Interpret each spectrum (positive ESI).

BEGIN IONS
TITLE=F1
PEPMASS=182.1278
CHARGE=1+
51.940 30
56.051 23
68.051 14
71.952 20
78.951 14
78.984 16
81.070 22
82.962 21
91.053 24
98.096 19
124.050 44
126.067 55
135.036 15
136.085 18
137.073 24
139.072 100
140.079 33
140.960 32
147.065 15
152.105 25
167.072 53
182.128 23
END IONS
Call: Mass differences fit C2H6O to 136.085. Fragments with one fitting formula: 98.096 C6H12N+, 81.070 C6H9+. No confident formula. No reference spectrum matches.

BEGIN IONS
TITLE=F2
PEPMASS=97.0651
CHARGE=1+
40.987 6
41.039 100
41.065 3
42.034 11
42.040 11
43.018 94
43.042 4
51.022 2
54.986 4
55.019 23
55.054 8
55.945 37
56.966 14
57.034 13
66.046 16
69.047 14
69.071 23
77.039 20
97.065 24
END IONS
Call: Ion C6H9O+, likely [M+H]+ of C6H8O; structure open. Estimated probability 0.74.
Assigned peaks: 41.039: C3H5+ (C3H4O lost) | 43.018: C2H3O+ (C4H6 lost) | 55.019: C3H3O+ (C3H6 lost) | 55.054: C4H7+ (C2H2O lost) | 57.034: C3H5O+ (C3H4 lost) | 97.065: precursor

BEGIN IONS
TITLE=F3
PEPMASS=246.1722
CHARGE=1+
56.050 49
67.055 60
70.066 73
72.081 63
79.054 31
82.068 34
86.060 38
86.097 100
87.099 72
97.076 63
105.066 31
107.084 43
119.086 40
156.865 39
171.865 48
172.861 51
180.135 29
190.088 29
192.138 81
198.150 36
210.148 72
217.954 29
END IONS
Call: Fragments with one fitting formula: 97.076 C5H9N2+, 86.097 C5H12N+, 72.081 C4H10N+, 70.066 C4H8N+, 67.055 C5H7+, 56.050 C3H6N+. Possible markers: 86.097 (leucine or isoleucine immonium), 70.066 (proline immonium). No confident formula. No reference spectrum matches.

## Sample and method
Source: Homo sapiens
Acquired on: 6545 Q-TOF LC/MS
Study: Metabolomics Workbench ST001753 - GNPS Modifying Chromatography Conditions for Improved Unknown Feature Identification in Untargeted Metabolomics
